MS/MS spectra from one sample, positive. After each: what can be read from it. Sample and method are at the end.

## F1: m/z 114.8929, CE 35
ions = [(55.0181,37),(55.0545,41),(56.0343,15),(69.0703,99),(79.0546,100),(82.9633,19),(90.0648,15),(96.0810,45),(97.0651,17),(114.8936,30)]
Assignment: No confident formula. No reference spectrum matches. Observed at 1296 s.

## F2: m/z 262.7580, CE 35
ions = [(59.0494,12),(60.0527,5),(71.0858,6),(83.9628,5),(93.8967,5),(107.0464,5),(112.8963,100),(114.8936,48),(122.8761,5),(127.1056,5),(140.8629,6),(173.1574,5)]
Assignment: No confident formula. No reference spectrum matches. The spectrum may be mixed. Observed at 1302 s.

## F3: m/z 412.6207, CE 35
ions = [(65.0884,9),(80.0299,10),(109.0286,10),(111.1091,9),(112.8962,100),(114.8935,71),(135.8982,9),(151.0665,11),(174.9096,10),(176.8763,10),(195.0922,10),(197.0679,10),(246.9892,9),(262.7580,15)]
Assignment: Reads as inorganic or metal-containing ion. A better scan would help confirm this. Confidence 0.78. Observed at 1299 s.

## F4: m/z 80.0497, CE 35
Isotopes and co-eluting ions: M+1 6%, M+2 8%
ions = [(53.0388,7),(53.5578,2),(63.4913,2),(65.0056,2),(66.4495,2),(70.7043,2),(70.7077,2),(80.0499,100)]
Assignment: Precursor loses HCN to 53.0388. Ion formula C5H6N+; adduct and structure open. A better scan would help confirm this. Observed at 1301 s.

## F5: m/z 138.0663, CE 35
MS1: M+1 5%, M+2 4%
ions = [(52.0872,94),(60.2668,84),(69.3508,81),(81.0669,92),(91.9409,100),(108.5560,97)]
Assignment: Ion formula C6H8N3O+; adduct and structure open. A better scan would help confirm this. Much of the strong signal is not assigned to this ion. Observed at 1298 s.

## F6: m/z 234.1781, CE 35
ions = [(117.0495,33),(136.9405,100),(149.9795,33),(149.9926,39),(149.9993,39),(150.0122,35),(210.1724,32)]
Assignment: Ion formula probably C12H25O4+. The selected precursor is its M+1 isotope peak. The spectrum may be mixed. Observed at 1300 s.

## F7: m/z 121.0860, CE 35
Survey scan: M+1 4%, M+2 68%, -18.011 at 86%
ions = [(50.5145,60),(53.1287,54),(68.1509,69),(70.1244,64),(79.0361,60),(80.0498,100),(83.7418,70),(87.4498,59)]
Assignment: Ion formula C5H13O3+; adduct and structure open. A better scan would help confirm this. Much of the strong signal is not assigned to this ion. Observed at 1297 s.

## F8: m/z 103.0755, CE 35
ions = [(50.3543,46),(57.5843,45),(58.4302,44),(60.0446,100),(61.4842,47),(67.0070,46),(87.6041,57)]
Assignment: Ion formula probably C5H11O2+. May be an in-source fragment. Much of the strong signal is not assigned to this ion. Observed at 1299 s.

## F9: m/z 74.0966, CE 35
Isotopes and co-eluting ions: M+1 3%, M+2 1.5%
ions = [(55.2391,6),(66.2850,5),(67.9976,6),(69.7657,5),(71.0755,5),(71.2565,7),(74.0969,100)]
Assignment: Ion formula probably C4H12N+. A better scan would help confirm this. Observed at 1296 s.

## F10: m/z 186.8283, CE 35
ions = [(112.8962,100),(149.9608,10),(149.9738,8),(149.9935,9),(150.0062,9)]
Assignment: Reads as inorganic or metal-containing ion. Confidence 0.80. Observed at 1302 s.

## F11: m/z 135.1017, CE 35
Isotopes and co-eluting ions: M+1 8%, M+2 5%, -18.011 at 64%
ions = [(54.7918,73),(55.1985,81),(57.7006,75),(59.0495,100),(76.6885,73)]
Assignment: Ion formula C6H15O3+; adduct and structure open. A better scan would help confirm this. Much of the strong signal is not assigned to this ion. Observed at 1296 s.

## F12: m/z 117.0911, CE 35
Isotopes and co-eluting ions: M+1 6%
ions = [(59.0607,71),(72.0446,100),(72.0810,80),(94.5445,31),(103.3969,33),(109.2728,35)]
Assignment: Ion formula probably C6H13O2+. May be an in-source fragment. Much of the strong signal is not assigned to this ion. Observed at 1298 s.

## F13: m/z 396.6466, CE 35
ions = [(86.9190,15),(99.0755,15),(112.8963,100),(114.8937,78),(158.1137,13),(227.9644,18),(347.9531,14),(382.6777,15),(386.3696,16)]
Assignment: Reads as inorganic or metal-containing ion. Confidence 0.65. Observed at 1300 s.

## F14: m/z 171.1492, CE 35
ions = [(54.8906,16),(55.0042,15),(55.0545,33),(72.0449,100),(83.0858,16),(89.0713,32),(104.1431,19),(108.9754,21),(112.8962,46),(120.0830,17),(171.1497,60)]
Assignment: Main product ions: 89.0713 C3H9N2O+, 72.0449 C3H6NO+, 55.0545 C4H7+. Tentatively 3-Cyclohexyl-1,1-dimethylurea, CN(C)C(=O)NC1CCCCC1 (C9H18N2O, [M+H]+). Confidence 0.58. Observed at 1298 s.
Possible structures for C9H18N2O [M+H]+ (probability): 3-Cyclohexyl-1,1-dimethylurea, CN(C)C(=O)NC1CCCCC1, p=0.58; N,N,4,4,6-pentamethyl-5,6-dihydro-1,3-oxazin-2-amine, CC1CC(C)(C)N=C(N(C)C)O1, p=0.05; none of these, p=0.37

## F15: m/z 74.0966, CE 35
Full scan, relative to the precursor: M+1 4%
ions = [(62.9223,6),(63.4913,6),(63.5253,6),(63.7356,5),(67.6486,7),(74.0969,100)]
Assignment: Ion formula probably C4H12N+. A better scan would help confirm this. Observed at 1301 s.

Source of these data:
Source: Vibrio cholerae
Mass spectrometer: Thermo Fusion Orbitrap
Sample: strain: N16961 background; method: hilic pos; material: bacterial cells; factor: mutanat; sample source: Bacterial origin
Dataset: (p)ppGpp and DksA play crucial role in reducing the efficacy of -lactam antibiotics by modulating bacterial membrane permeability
